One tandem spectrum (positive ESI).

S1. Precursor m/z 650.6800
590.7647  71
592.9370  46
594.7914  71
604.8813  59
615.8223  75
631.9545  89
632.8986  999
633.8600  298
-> Best ion formula, uncertain: C43H88NO2+. A better scan would help confirm this. RT 68.3 min.

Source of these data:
Organism or sample type: Homo sapiens
MS platform: LTQ Orbitrap Velos
Study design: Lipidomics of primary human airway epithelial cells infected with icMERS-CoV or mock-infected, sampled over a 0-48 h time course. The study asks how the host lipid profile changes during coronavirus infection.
Material: primary human airway epithelial cells
Method: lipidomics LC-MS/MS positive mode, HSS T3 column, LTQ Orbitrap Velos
Time: 0 h
Treatment: icMERS-CoV infection
Dataset: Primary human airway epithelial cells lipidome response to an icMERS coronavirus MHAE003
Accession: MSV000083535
